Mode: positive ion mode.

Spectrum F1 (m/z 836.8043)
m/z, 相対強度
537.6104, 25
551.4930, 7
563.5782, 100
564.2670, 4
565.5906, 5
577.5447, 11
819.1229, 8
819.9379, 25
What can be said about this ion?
Ion formula probably C53H106NO5+. Eluted at 72.3 min.
Annotated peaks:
  563.5782 C38H75O2+
  565.5906 C38H77O2+

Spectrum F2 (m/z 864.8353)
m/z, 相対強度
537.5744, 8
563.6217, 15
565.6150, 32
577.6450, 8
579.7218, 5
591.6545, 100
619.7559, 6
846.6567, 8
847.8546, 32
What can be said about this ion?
Ion formula probably C55H110NO5+. A better scan would help confirm this. Eluted at 72.9 min.

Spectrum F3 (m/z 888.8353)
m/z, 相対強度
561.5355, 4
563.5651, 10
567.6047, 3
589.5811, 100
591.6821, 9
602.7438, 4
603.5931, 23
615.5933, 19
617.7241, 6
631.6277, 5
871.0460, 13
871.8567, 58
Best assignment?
Ion formula probably C57H110NO5+. Eluted at 72.4 min.
Annotated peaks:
  591.6821 C42H87+
  615.5933 C38H79O5+

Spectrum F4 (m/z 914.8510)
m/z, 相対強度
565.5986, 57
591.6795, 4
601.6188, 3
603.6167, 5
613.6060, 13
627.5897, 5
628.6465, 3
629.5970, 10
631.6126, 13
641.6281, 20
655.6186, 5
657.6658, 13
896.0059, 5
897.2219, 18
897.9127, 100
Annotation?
Ion formula probably C59H112NO5+. A better scan would help confirm this. Eluted at 72.8 min.

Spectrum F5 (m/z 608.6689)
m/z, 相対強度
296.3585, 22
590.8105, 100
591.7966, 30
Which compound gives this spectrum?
Reads as inorganic or metal-containing ion. Eluted at 72.9 min.

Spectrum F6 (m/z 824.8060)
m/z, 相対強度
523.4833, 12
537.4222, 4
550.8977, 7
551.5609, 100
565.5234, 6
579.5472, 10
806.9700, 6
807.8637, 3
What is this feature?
Ion formula probably C52H106NO5+. Eluted at 72.8 min.

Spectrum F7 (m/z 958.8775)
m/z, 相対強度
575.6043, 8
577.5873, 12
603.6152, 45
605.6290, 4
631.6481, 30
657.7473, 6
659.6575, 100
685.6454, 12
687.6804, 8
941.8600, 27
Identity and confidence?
Ion formula probably C61H116NO6+. Eluted at 72.5 min.

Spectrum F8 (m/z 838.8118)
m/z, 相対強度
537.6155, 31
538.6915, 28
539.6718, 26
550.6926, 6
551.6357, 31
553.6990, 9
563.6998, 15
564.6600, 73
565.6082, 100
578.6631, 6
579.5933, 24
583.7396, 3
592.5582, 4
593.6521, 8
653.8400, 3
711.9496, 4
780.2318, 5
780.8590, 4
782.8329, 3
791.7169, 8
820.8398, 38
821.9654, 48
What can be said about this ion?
Ion formula probably C53H106NO5+. What was isolated is the M+2 isotope of that ion. Eluted at 72.4 min.

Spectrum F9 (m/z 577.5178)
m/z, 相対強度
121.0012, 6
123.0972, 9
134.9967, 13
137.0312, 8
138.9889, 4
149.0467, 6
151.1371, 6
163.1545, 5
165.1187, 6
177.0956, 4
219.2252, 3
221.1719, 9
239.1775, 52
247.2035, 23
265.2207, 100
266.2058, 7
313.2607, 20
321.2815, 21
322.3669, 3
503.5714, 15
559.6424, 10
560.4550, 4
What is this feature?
Ion formula probably C37H69O4+. A better scan would help confirm this. Eluted at 72.5 min.

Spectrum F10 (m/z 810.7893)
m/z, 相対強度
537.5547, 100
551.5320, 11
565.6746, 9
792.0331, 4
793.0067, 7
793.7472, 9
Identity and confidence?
Ion formula probably C51H104NO5+. Much of the strong signal is not assigned to this ion. Eluted at 72.3 min.

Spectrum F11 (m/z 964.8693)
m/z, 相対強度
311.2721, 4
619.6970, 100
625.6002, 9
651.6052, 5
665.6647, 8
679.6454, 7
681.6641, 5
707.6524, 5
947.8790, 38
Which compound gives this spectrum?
Ion formula probably C63H114NO5+. A better scan would help confirm this. Eluted at 72.7 min.
Annotated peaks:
  651.6052 C45H79O2+
  707.6524 C45H87O5+

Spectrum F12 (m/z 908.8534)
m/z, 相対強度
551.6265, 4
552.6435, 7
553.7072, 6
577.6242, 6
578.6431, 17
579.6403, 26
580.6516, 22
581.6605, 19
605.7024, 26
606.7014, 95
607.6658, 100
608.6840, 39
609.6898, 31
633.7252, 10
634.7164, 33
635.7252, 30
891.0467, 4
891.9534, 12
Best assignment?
Ion formula probably C57H112NO6+. What was isolated is the M+2 isotope of that ion. Eluted at 72.5 min.

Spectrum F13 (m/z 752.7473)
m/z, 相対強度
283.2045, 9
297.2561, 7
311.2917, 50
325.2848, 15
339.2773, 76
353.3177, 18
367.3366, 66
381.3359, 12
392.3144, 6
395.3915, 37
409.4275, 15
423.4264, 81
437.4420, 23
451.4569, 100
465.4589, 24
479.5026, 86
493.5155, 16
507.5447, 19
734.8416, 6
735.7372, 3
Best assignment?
Ion formula probably C48H98NO4+. A better scan would help confirm this. Eluted at 72.5 min.

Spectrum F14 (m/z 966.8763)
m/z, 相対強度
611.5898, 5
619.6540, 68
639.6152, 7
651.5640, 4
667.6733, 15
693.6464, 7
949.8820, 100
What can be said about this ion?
Ion formula probably C63H114NO5+. What was isolated is the M+2 isotope of that ion. Eluted at 72.9 min.

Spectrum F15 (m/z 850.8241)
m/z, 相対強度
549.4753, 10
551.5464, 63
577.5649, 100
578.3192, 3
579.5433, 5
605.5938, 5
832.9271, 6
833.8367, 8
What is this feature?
Ion formula probably C54H108NO5+. A better scan would help confirm this. Eluted at 72.6 min.

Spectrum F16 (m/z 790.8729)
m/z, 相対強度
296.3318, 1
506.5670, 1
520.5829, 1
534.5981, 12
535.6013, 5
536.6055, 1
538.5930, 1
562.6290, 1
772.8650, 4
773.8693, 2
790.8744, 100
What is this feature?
[M+H]+ of C54H111NO; a weak lead is N,N-dioctadecyloctadecan-1-amine oxide, CCCCCCCCCCCCCCCCCC[N+]([O-])(CCCCCCCCCCCCCCCCCC)CCCCCCCCCCCCCCCCCC or something close to it. Eluted at 72.6 min.
Annotated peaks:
  296.3318 C20H42N+
  506.5670 C35H72N+
  520.5829 C36H74N+
  534.5981 C37H76N+
  538.5930 C36H76NO+
  562.6290 C39H80N+
  772.8650 C54H110N+ (loss of H2O)
  790.8744 precursor
Chance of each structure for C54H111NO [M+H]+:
  60% N,N-dioctadecyloctadecan-1-amine oxide, CCCCCCCCCCCCCCCCCC[N+]([O-])(CCCCCCCCCCCCCCCCCC)CCCCCCCCCCCCCCCCCC
  40% other

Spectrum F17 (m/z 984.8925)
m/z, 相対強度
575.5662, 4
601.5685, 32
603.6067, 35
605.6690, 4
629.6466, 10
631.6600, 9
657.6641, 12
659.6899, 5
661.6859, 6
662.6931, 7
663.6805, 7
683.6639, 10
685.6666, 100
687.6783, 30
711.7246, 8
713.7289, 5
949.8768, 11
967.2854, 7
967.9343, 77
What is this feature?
Ion formula probably C63H118NO6+. Eluted at 72.6 min.

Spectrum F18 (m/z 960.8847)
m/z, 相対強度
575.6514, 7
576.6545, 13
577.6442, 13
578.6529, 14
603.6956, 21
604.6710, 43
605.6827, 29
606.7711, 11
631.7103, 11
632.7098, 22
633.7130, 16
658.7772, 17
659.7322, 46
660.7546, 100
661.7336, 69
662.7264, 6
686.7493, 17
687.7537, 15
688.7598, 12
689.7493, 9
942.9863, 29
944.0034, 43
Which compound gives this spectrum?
The ion is C61H116NO6+. What was isolated is the M+2 isotope of that ion. Eluted at 72.6 min.

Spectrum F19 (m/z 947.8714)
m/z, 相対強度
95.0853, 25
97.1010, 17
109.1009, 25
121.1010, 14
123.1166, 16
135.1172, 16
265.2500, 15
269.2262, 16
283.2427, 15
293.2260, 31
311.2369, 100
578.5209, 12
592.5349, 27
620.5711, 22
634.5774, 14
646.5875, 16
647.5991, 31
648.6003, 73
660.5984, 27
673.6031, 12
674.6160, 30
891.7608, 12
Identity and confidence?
Ion formula probably C59H115N2O6+. This ion alone may not settle the call. Eluted at 72.7 min.
Annotated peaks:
  95.0853 C7H11+
  97.1010 C7H13+
  109.1009 C8H13+
  121.1010 C9H13+
  123.1166 C9H15+
  135.1172 C10H15+
  269.2262 C20H29+
  283.2427 C21H31+
  293.2260 C22H29+
  311.2369 C22H31O+
  634.5774 C40H76NO4+
  647.5991 C42H79O4+

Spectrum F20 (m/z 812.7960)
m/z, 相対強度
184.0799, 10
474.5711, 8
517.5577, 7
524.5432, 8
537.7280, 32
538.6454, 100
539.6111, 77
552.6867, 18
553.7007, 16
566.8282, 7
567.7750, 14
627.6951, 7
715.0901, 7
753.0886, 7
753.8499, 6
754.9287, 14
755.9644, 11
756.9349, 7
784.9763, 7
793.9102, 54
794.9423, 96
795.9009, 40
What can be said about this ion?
Ion formula probably C51H104NO5+. What was isolated is the M+2 isotope of that ion. Eluted at 72.4 min.

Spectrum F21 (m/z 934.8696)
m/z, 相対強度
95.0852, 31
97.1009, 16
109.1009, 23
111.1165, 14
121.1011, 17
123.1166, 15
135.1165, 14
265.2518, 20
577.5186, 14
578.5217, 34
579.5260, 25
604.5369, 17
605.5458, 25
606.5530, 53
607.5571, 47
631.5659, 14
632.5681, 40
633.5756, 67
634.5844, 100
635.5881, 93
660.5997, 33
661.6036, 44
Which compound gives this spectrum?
The ion is C59H114NO6+. What was isolated is the M+2 isotope of that ion. Eluted at 72.5 min.

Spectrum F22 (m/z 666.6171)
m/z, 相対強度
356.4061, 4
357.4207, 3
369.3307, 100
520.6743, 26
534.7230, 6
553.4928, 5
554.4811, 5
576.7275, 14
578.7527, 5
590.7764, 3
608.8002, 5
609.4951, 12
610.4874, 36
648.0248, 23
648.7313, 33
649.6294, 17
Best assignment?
The ion is C45H80NO2+. A better scan would help confirm this. Eluted at 72.6 min.

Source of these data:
Organism or sample type: Homo sapiens
Instrument: LTQ Orbitrap Velos
Sample: treatment: MERS-CoV delta4b mutant infection; material: Calu-3 2B4 cells; method: lipidomics, positive mode; time: 18 hours
Dataset: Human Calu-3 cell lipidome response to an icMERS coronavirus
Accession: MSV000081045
